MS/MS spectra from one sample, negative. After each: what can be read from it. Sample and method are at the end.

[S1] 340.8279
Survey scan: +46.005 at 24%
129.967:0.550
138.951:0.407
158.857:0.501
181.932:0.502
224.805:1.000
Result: Reads as inorganic or metal-containing ion. Confidence 0.65. Retention 2.8 min. Energy setting: 40.

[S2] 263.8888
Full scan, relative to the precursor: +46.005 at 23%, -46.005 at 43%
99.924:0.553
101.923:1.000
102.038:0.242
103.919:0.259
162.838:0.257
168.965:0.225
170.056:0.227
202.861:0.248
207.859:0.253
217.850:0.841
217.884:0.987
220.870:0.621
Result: Reads as inorganic or metal-containing ion. Confidence 0.80. Retention 2.9 min. Energy setting: 40.

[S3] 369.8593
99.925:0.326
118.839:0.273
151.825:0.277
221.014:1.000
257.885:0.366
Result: Reads as inorganic or metal-containing ion. Confidence 0.65. The spectrum may be mixed. Retention 3.0 min. Energy setting: 40.

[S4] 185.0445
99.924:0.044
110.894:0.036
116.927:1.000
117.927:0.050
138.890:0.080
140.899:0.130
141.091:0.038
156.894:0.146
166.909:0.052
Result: Reads as inorganic or metal-containing ion. Confidence 0.80. The spectrum may be mixed. Retention 3.1 min. Energy setting: 40.

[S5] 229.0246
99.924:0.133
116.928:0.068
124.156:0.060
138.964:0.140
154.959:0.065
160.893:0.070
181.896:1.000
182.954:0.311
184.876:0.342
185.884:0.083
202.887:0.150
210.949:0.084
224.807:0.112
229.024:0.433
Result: Reads as inorganic or metal-containing ion. Confidence 0.80. The spectrum may be mixed. Retention 3.1 min. Energy setting: 40.

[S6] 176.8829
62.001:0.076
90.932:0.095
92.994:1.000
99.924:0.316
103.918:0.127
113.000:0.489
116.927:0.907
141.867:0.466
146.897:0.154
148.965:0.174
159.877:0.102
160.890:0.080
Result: Reads as inorganic or metal-containing ion. Confidence 0.80. The spectrum may be mixed. Retention 3.1 min. Energy setting: 40.

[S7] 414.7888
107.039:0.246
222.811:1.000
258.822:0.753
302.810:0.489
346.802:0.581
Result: Reads as inorganic or metal-containing ion. Confidence 0.65. Retention 3.2 min. Energy setting: 40.

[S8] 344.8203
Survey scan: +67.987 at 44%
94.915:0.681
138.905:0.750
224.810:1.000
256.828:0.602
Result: Reads as inorganic or metal-containing ion. Confidence 0.65. Retention 3.3 min. Energy setting: 40.

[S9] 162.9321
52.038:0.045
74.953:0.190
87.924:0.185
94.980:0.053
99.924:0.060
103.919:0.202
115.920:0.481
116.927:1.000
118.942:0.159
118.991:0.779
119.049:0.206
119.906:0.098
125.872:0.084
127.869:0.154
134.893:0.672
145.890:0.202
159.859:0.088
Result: Reads as inorganic or metal-containing ion. Confidence 0.80. The spectrum may be mixed. Retention 3.3 min. Energy setting: 40.

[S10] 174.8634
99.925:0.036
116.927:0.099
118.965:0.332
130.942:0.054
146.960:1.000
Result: Reads as inorganic or metal-containing ion. Confidence 0.80. The spectrum may be mixed. Retention 3.3 min. Energy setting: 40.

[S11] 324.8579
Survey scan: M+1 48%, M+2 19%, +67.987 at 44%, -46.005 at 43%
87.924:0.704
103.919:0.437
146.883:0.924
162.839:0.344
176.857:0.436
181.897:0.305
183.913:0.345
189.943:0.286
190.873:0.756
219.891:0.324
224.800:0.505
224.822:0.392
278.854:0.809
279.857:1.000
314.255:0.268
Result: Reads as inorganic or metal-containing ion. Confidence 0.80. Retention 3.3 min. Energy setting: 40.

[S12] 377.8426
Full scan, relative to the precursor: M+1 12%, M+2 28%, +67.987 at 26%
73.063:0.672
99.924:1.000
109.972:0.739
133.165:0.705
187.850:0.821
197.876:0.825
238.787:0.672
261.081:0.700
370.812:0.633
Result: Reads as inorganic or metal-containing ion. Confidence 0.65. Retention 3.4 min. Energy setting: 40.

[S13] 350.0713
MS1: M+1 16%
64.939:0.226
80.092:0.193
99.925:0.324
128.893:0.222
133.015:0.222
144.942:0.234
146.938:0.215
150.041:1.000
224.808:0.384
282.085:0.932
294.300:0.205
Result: [M-H+HCOONa]- of C10H13N5O5; best candidate, uncertain: Guanosine, Nc1nc2c(ncn2C2OC(CO)C(O)C2O)c(=O)[nH]1. Class: Purine nucleosides. This ion alone may not settle the call. Confidence 0.58. Retention 3.4 min. Energy setting: 40.
Fragment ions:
282.085 C10H12N5O5-

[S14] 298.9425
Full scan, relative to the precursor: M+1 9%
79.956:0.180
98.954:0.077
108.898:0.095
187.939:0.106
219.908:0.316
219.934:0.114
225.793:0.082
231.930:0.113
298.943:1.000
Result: Reads as inorganic or metal-containing ion. Confidence 0.80. Retention 3.4 min. Energy setting: 40.

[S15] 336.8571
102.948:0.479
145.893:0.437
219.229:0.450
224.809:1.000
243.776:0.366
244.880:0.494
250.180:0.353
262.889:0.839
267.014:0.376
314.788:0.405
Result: Reads as inorganic or metal-containing ion. Confidence 0.65. The spectrum may be mixed. Retention 3.8 min. Energy setting: 40.

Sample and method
Source: Edwardsiella tarda
MS platform: Agilent 6470A
Preparation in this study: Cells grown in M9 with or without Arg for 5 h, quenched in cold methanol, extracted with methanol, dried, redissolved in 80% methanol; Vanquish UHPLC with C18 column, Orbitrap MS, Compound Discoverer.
Medium: M9 minimal medium
Strain: ATCC 15947
Treatment: control (no arginine)
Time: 5 h
Material: Bacterial cells
Study: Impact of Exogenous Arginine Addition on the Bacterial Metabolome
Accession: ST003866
